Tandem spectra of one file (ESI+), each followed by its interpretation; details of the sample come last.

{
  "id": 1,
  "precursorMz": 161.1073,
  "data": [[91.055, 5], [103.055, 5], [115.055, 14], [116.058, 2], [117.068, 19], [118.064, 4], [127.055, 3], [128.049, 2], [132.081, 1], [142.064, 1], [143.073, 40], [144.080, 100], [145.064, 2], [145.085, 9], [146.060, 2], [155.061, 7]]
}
[M+H]+ of C10H12N2, probably Tryptamine, NCCc1c[nH]c2ccccc12. Class: Indoles and derivatives. RT 79 s.
Ranked candidates for C10H12N2 [M+H]+: Tryptamine, NCCc1c[nH]c2ccccc12, p=83%; none of these, p=17%
Annotated peaks: 91.055 C7H7+ (C3H6N2 lost); 103.055 C8H7+ (C2H6N2 lost); 115.055 C9H7+ (CH6N2 lost); 143.073 C10H9N+•; 144.080 C10H10N+ (NH3 lost)

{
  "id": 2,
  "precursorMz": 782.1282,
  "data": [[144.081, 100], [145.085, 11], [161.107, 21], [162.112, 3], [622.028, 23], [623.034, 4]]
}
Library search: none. No formula scored well. Small ions: 161.107 C10H13N2+, 144.081 C10H10N+. RT 79 s.

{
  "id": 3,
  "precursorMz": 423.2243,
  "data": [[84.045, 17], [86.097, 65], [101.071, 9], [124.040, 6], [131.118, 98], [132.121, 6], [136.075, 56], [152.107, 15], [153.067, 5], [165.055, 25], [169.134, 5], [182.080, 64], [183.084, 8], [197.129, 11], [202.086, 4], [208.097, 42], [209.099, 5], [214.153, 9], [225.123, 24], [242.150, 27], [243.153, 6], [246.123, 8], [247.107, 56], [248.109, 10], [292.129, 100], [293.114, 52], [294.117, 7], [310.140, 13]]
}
Tentatively Leu-Gln-Tyr, CC(C)CC(N)C(=O)NC(CCC(N)=O)C(=O)NC(Cc1ccc(O)cc1)C(=O)O or a related isomer (C20H30N4O6, [M+H]+). Class: Polypeptides. RT 153 s.
Ranked candidates for C20H30N4O6 [M+H]+: Leu-Gln-Tyr, CC(C)CC(N)C(=O)NC(CCC(N)=O)C(=O)NC(Cc1ccc(O)cc1)C(=O)O, p=41%; Ile-Gln-Tyr, CCC(C)C(N)C(=O)NC(CCC(N)=O)C(=O)NC(Cc1ccc(O)cc1)C(=O)O, p=16%; none of these, p=43%
Annotated peaks: 84.045 C4H6NO+; 86.097 C5H12N+; 101.071 C4H9N2O+; 124.040 C6H6NO2+; 131.118 C6H15N2O+; 136.075 C8H10NO+; 152.107 C9H14NO+; 165.055 C9H9O3+; 169.134 C9H17N2O+; 182.080 C9H12NO3+; 197.129 C10H17N2O2+; 208.097 C11H14NO3+; 214.153 C10H20N3O2+; 225.123 C11H17N2O3+ (C9H14N2O3 lost); 242.150 C11H20N3O3+ (C9H11NO3 lost); 246.123 C13H16N3O2+ (C7H15NO4 lost); 247.107 C13H15N2O3+ (C7H16N2O3 lost); 292.129 C14H18N3O4+ (C6H13NO2 lost); 293.114 C17H15N3O2+•; 310.140 C14H20N3O5+ (C6H11NO lost)

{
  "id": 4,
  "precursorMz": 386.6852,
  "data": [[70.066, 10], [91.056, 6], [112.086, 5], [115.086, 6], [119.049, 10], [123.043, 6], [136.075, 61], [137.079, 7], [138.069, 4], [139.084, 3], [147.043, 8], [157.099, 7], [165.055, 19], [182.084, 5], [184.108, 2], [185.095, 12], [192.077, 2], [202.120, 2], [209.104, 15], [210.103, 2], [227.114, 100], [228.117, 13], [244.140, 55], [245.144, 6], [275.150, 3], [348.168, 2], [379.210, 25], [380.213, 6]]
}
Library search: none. No formula scored well. Small ions: 115.086 C5H11N2O+, 70.066 C4H8N+. RT 155 s.

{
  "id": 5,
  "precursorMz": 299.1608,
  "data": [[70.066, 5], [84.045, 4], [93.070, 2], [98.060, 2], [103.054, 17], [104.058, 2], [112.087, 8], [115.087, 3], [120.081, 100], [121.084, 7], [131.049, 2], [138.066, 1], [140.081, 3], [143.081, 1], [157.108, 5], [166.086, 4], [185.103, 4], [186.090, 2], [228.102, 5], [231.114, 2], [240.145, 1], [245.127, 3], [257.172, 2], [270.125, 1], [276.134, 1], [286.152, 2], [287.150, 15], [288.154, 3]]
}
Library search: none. No formula scored well. Small ions: 120.081 C8H10N+, 103.054 C8H7+. Commonly read as 120.081 (phenylalanine immonium), though other structures fit. RT 165 s.

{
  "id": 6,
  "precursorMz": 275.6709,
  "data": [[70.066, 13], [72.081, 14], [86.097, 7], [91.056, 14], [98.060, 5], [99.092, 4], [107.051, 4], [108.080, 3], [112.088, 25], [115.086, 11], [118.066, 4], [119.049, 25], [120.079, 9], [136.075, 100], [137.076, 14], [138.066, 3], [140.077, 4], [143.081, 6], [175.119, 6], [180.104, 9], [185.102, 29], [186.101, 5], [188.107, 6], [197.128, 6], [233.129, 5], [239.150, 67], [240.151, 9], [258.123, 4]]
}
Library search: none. No formula scored well. Small ions: 72.081 C4H10N+, 70.066 C4H8N+. RT 168 s.

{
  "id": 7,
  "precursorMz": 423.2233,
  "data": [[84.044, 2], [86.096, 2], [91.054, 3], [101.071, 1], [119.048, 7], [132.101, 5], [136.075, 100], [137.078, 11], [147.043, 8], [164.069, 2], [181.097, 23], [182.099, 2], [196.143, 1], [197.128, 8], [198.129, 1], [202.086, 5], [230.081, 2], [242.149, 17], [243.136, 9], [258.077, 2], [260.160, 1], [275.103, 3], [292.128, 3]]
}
Tentatively Tyr-Gln-Leu, CC(C)CC(NC(=O)C(CCC(N)=O)NC(=O)C(N)Cc1ccc(O)cc1)C(=O)O or a related isomer (C20H30N4O6, [M+H]+). Class: Carboxylic acids and derivatives. RT 174 s.
Ranked candidates for C20H30N4O6 [M+H]+: Tyr-Gln-Leu, CC(C)CC(NC(=O)C(CCC(N)=O)NC(=O)C(N)Cc1ccc(O)cc1)C(=O)O, p=34%; Tyr-Gln-Ile, CCC(C)C(NC(=O)C(CCC(N)=O)NC(=O)C(N)Cc1ccc(O)cc1)C(=O)O, p=11%; none of these, p=55%
Annotated peaks: 119.048 C8H7O+; 132.101 C6H14NO2+; 136.075 C8H10NO+; 147.043 C9H7O2+; 181.097 C9H13N2O2+; 197.128 C10H17N2O2+; 202.086 C12H12NO2+; 242.149 C11H20N3O3+ (C9H11NO3 lost)

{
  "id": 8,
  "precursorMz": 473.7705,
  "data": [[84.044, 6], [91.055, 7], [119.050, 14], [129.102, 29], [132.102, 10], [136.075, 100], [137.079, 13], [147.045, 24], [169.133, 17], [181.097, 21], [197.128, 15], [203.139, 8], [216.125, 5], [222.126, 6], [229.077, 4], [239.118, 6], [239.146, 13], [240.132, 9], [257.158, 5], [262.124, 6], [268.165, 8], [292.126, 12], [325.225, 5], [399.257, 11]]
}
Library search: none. No formula scored well. Small ions: 132.102 C6H14NO2+, 84.044 C4H6NO+. RT 176 s.

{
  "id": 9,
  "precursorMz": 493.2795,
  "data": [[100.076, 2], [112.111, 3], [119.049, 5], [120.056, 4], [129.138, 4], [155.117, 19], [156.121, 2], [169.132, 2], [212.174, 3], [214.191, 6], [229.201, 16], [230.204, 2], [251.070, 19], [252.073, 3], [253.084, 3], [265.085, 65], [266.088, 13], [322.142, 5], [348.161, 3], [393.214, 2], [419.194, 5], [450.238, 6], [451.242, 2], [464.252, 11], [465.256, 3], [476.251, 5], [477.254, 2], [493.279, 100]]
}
Tentatively O=C1C2c3cc(ccc3OC2c2ccc(O)cc2)C2CC(O)=NCCCN1CCCCNCCCN2 or a related isomer (C28H36N4O4, [M+H]+). RT 181 s.
Ranked candidates for C28H36N4O4 [M+H]+: O=C1C2c3cc(ccc3OC2c2ccc(O)cc2)C2CC(O)=NCCCN1CCCCNCCCN2, p=35%; O=C1CC2NCCCNCCCCN(CCCN1)C(=O)C=Cc1ccc(O)c(c1)Oc1ccc2cc1, p=12%; O=C1CC2NCCCNCCCCN(CCCN1)C(=O)C1c3c(cccc32)OC1c1ccc(O)cc1, p=11%; O=C1CC2NCCCCNCCCN(CCCN1)C(=O)C1c3cc2ccc3OC1c1ccc(O)cc1, p=6%; none of these, p=36%
Annotated peaks: 112.111 C7H14N+; 119.049 C8H7O+; 120.056 C6H6N3+; 129.138 C7H17N2+; 155.117 C8H15N2O+; 212.174 C11H22N3O+; 214.191 C11H24N3O+; 229.201 C11H25N4O+; 251.070 C16H11O3+; 253.084 C16H13O3+; 265.085 C17H13O3+; 322.142 C20H20NO3+ (C8H17N3O lost); 419.194 C25H27N2O4+ (C3H10N2 lost); 450.238 C26H32N3O4+ (C2H5N lost); 464.252 C27H34N3O4+ (CH3N lost); 476.251 C28H34N3O4+ (NH3 lost); 493.279 C28H37N4O4+ precursor

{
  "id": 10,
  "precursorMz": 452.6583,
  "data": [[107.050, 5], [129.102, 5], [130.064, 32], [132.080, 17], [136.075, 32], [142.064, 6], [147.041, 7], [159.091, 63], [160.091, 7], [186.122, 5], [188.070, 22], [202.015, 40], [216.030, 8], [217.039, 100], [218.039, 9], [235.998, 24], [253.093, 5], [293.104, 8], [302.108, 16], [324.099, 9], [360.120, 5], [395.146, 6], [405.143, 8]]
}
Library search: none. No formula scored well. Small ions: 159.091 C10H11N2+, 132.080 C9H10N+, 130.064 C9H8N+, 129.102 C6H13N2O+, 107.050 C7H7O+. Commonly read as 159.091 (tryptophan immonium), 130.064 (indole methylene), though other structures fit. RT 200 s.

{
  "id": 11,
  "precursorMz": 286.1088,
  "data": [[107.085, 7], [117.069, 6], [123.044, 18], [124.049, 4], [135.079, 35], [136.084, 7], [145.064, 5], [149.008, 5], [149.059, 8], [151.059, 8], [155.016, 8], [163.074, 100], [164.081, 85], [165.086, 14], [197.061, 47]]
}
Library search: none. No formula scored well. Small ions: 123.044 C7H7O2+, 117.069 C9H9+, 107.085 C8H11+. RT 206 s.

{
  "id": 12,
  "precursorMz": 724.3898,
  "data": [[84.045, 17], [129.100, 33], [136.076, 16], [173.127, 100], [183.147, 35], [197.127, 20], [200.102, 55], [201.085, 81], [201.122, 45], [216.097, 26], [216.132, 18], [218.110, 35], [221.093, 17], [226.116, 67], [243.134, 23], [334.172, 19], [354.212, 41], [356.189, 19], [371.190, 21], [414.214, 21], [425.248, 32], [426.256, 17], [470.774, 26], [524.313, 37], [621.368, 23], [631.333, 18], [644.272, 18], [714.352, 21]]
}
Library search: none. No formula scored well. Small ions: 136.076 C8H10NO+, 84.045 C4H6NO+. Commonly read as 136.076 (tyrosine immonium), 84.045 (glutamate or glutamine fragment), though other structures fit. RT 207 s.

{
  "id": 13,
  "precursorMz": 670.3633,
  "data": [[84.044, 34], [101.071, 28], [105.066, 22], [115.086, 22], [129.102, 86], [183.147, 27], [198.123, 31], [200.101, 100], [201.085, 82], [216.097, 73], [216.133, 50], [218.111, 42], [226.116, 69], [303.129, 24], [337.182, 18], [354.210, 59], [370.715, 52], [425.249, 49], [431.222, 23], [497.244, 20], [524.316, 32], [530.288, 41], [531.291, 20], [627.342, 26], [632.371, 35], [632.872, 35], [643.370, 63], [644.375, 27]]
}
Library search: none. No formula scored well. Small ions: 115.086 C5H11N2O+, 101.071 C4H9N2O+, 84.044 C4H6NO+. Commonly read as 84.044 (glutamate or glutamine fragment), though other structures fit. RT 209 s.

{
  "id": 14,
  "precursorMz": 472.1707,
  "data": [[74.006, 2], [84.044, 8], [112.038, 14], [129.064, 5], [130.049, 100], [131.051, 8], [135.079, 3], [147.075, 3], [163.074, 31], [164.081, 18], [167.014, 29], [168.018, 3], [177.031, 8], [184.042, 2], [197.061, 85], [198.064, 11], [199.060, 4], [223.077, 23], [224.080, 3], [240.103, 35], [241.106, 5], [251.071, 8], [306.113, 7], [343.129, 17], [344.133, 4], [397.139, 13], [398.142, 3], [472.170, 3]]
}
Ion formula C20H30N3O8S+; adduct and structure open. Class: Carboxylic acids and derivatives. RT 212 s.
Annotated peaks: 84.044 C4H6NO+; 112.038 C5H6NO2+; 163.074 C8H9N3O+•; 164.081 C8H10N3O+; 167.014 C6H5N3OS+•; 197.061 C8H11N3OS+•; 223.077 C10H13N3OS+•; 343.129 C18H19N2O5+ (C2H11NO3S lost); 472.170 C20H30N3O8S+ precursor

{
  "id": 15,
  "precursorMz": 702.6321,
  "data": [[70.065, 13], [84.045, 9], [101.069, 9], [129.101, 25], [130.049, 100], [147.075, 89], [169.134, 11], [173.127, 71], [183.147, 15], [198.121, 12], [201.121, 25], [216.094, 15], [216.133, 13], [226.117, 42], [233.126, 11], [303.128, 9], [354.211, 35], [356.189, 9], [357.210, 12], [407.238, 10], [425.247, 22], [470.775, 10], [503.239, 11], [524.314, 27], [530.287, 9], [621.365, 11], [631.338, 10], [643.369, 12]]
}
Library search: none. No formula scored well. Small ions: 169.134 C9H17N2O+, 147.075 C5H11N2O3+, 130.049 C5H8NO3+, 84.045 C4H6NO+, 70.065 C4H8N+. RT 213 s.

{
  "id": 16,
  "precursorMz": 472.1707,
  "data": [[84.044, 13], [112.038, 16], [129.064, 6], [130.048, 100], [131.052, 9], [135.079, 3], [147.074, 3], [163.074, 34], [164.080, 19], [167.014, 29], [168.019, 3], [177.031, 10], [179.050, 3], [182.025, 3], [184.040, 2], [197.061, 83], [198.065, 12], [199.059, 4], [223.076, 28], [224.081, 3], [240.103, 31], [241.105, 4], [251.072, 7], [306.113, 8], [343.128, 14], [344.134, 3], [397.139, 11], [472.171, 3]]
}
Ion formula C20H30N3O8S+; adduct and structure open. Class: Carboxylic acids and derivatives. RT 214 s.
Annotated peaks: 84.044 C4H6NO+; 163.074 C8H9N3O+•; 167.014 C6H5N3OS+•; 197.061 C8H11N3OS+•; 223.076 C15H11O2+; 251.072 C13H15O3S+; 306.113 C19H16NO3+ (CH14N2O5S lost); 343.128 C18H19N2O5+ (C2H11NO3S lost); 472.171 C20H30N3O8S+ precursor

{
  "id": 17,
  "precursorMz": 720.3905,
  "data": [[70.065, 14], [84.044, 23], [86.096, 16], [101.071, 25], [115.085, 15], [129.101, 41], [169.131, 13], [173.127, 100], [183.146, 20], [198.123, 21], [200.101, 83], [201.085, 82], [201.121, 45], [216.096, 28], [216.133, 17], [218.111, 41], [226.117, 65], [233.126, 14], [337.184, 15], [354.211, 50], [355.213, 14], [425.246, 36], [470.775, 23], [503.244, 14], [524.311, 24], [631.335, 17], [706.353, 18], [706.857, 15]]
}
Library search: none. No formula scored well. Small ions: 101.071 C4H9N2O+, 86.096 C5H12N+, 84.044 C4H6NO+, 70.065 C4H8N+. Commonly read as 86.096 (leucine or isoleucine immonium), 84.044 (glutamate or glutamine fragment), though other structures fit. RT 215 s.

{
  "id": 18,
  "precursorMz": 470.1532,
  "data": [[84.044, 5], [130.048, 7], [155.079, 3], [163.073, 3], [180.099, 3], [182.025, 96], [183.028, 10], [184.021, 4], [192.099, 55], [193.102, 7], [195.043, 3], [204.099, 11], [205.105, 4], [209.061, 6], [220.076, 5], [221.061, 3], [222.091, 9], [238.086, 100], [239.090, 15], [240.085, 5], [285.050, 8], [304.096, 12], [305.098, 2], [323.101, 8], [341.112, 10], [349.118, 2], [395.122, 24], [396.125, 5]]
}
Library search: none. No formula scored well. Neutral losses: C2H5NO2 to 395.122. Small ions: 84.044 C4H6NO+. RT 227 s.

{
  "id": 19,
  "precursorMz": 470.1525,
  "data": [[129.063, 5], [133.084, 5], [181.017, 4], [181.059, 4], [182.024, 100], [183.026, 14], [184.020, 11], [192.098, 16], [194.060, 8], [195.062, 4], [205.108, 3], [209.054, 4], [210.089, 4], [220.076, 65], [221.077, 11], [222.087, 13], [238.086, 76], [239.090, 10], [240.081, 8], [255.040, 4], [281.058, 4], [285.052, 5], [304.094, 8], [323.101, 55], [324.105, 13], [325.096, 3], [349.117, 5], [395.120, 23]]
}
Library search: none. Candidate ion formulas, none certain: C16H29N3O11P+ 0.20. Neutral losses: C2H5NO2 to 395.120. RT 232 s.

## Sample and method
Species: Mus musculus
MS platform: impact
Method: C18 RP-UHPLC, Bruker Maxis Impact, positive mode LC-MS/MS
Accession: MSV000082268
